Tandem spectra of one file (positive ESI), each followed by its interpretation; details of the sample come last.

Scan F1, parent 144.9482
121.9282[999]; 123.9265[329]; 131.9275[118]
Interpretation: Reads as inorganic or metal-containing ion. Confidence 0.80. RT 488 s.

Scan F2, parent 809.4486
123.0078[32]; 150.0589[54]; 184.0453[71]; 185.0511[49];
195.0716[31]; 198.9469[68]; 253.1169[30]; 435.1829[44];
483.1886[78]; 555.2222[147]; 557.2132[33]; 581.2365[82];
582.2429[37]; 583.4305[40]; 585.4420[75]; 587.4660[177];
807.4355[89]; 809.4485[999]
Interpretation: No annotation. RT 497 s.

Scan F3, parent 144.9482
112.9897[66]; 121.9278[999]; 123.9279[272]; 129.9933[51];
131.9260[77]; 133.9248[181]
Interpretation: Reads as inorganic or metal-containing ion. Confidence 0.80. RT 498 s.

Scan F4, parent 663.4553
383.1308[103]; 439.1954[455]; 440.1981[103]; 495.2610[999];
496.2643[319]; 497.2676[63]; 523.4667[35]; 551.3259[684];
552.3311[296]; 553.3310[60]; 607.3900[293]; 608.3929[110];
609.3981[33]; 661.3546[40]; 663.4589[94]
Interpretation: Ion formula C42H64O4P+; adduct and structure open. This scan alone may not settle the call. RT 508 s.

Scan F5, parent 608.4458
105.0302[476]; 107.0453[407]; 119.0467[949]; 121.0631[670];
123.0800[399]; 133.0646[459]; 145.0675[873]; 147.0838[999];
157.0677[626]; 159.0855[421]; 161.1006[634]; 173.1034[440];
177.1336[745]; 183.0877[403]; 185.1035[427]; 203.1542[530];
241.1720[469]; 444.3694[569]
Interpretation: Low-mass fragments fit 173.1034 C6H13N4O2+, 123.0800 C8H11O+. RT 512 s.

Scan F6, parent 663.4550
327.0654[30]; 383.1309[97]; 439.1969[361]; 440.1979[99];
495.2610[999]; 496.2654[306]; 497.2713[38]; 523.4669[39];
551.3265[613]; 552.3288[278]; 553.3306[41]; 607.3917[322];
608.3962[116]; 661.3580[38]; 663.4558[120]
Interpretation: Ion formula C42H64O4P+; adduct and structure open. This scan alone may not settle the call. RT 512 s.

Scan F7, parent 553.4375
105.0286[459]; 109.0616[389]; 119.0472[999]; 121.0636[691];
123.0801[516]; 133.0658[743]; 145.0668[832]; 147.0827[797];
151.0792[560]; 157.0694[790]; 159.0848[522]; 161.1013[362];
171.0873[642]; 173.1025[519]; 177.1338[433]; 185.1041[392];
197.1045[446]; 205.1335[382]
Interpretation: Low-mass fragments fit 171.0873 C6H11N4O2+, 123.0801 C8H11O+. RT 512 s.

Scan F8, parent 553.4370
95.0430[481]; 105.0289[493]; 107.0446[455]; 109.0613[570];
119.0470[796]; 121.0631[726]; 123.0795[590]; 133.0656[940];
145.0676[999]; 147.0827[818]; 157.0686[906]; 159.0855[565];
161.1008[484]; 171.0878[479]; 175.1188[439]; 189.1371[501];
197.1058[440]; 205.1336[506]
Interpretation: Low-mass fragments fit 171.0878 C6H11N4O2+. RT 514 s.

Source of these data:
Organism: Pseudo-nitzschia multistriata
MS platform: impact HD
Study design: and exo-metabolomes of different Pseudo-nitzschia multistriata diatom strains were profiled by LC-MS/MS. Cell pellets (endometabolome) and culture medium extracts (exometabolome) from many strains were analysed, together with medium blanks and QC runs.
Preparation in this study: Cells dried and extracted with methanol; supernatants extracted by C18 solid phase extraction and eluted with methanol. UPLC Kinetex C18 column, Bruker Maxis Impact Q-TOF, ESI positive mode.
Sample metadata: material: cells (endometabolome)
Study: Pseudo-nitzschia multistriata
